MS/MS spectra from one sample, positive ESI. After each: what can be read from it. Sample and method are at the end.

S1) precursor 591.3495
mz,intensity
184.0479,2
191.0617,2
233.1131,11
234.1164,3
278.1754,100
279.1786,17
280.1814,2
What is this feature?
Ranked ion formulas (unconfirmed): C29H55N2O6S2+ (100% of fragment height). Observed at 2.7 min.

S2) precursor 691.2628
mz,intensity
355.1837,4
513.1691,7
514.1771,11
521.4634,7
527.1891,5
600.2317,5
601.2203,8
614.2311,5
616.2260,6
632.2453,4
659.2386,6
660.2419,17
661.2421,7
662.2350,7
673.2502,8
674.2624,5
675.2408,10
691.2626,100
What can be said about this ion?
Mass differences fit H2O to 673.2502. Observed at 2.9 min.

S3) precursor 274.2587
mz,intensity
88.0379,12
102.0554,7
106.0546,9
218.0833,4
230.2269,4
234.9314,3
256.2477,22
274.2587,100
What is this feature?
Mass differences fit H2O to 256.2477. Observed at 2.9 min.

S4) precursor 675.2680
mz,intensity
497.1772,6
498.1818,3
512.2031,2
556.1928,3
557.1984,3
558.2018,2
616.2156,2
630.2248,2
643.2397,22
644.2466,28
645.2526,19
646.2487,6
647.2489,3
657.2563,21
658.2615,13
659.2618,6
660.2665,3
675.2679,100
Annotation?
Mass differences fit H2O to 657.2563, CH4O to 643.2397. Observed at 3.0 min.

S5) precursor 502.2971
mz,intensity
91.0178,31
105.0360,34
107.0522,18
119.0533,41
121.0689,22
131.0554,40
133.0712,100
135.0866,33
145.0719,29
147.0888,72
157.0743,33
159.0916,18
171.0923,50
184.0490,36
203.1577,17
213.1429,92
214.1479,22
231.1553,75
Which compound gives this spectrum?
Low-mass fragments fit 159.0916 C10H11N2+. Observed at 3.1 min.

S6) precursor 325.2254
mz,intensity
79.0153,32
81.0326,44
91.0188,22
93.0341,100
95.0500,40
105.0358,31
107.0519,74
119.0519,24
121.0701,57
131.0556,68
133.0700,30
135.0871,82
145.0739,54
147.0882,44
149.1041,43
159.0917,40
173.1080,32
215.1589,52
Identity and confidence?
Low-mass fragments fit 159.0917 C10H11N2+. Observed at 3.2 min.

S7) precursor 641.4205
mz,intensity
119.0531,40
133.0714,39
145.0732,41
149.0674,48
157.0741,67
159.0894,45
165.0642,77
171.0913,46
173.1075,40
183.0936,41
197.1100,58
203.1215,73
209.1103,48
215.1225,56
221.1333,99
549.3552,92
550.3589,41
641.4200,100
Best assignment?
Low-mass fragments fit 173.1075 C11H13N2+, 171.0913 C11H11N2+. Observed at 3.3 min.

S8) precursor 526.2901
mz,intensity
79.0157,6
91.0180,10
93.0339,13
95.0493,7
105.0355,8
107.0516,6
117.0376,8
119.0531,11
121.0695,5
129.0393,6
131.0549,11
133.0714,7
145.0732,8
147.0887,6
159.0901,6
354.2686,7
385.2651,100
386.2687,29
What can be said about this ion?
Low-mass fragments fit 95.0493 C6H7O+, 93.0339 C6H5O+. Observed at 3.3 min.

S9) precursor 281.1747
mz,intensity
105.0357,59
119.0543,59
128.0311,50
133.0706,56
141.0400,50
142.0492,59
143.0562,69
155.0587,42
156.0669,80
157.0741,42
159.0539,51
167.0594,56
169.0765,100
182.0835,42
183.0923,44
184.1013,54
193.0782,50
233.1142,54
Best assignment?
Low-mass fragments fit 169.0765 C11H9N2+. Observed at 3.4 min.

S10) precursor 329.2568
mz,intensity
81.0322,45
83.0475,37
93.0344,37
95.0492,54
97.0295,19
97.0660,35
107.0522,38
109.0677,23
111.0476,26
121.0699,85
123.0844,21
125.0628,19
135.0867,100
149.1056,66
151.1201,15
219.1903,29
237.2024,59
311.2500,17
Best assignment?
Low-mass fragments fit 95.0492 C6H7O+. Observed at 3.4 min.

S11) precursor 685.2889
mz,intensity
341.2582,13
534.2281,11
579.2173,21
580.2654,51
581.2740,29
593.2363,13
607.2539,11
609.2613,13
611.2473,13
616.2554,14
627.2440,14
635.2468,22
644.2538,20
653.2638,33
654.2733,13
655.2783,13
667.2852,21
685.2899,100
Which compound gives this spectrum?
Tentative composition C37H41N4O9+. Class: Tetrapyrroles and derivatives. Estimated probability 0.57. Observed at 3.7 min.
Peaks: 685.2899 C37H41N4O9+ precursor; 655.2783 C36H39N4O8+ (CH2O lost); 627.2440 C34H35N4O8+ (C3H6O lost); 616.2554 C35H38NO9+ (C2H3N3 lost); 609.2613 C36H37N2O7+ (CH4N2O2 lost); 607.2539 C35H35N4O6+ (C2H6O3 lost); 593.2363 C31H35N3O9+•; 580.2654 C31H38N3O8+ (C6H3NO lost); 534.2281 C34H32NO5+ (C3H9N3O4 lost); 341.2582 C22H33N2O+

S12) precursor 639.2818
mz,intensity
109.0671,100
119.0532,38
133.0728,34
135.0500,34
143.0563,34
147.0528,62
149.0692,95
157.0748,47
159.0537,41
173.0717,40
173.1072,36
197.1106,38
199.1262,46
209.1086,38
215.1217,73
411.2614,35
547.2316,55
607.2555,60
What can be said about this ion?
Likely formula C36H38N4O7 ([M+H]+, ion C36H39N4O7+). Class: Tetrapyrroles and derivatives. This scan alone may not settle the call. Estimated probability 0.72. Observed at 3.8 min.
Ranked candidates for C36H38N4O7 [M+H]+: C=CC1=C(C)C(C=C2N=C(C3=c4[nH]c(=Cc5[nH]c(C=O)c(C)c5CC)c(C)c4C(=O)C3C(=O)OC)C(CCC(=O)OC)C2C)=NC1=O 0.14; C=Cc1c2[nH]c(c1CO)C=C1NC(=C3c4[nH]c(c(C)c4C(=O)C3C(=O)OC)C=c3[nH]c(c(C=O)c3CC)=C2)C(CCC(=O)OC)C1C 0.05; C=Cc1c2[nH]c(c1C)C=C1NC(=C3c4[nH]c(c(CO)c4C(=O)C3C(=O)OC)C=c3[nH]c(c(C=O)c3CC)=C2)C(CCC(=O)OC)C1C 0.03; not listed 0.78
Peaks: 607.2555 C35H35N4O6+ (CH4O lost); 547.2316 C30H33N3O7+•; 173.1072 C11H13N2+; 173.0717 C10H9N2O+; 143.0563 C4H7N4O2+

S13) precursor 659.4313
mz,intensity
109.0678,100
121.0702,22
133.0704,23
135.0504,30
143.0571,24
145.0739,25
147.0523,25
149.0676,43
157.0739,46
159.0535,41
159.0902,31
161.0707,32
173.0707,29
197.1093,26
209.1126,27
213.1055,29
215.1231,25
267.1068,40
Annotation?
Not annotated. Observed at 3.8 min.

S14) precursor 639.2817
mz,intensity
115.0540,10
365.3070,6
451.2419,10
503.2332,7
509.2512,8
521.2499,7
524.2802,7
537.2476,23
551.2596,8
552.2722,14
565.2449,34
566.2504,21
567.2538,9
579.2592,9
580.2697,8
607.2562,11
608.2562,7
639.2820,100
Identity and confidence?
Tentative composition C36H39N4O7+. Class: Tetrapyrroles and derivatives. Estimated probability 0.87. Observed at 4.1 min.
Peaks: 639.2820 C36H39N4O7+ precursor; 607.2562 C35H35N4O6+ (CH4O lost); 579.2592 C34H35N4O5+ (C2H4O2 lost); 566.2504 C33H34N4O5+•; 565.2449 C33H33N4O5+ (C3H6O2 lost); 537.2476 C29H35N3O7+•; 524.2802 C34H38NO4+ (C2HN3O3 lost); 509.2512 C28H35N3O6+•; 503.2332 C33H31N2O3+ (C3H8N2O4 lost); 115.0540 C9H7+

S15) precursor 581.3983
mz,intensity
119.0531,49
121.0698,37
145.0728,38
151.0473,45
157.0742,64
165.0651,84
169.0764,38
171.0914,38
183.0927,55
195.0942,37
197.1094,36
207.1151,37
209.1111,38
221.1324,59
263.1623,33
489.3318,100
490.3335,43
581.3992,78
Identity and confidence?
Low-mass fragments fit 171.0914 C11H11N2+, 169.0764 C11H9N2+. Observed at 4.2 min.

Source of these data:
Species: Pseudo-nitzschia multistriata
Acquired on: impact HD
Material: cells (endometabolome)
Dataset: Pseudo-nitzschia multistriata
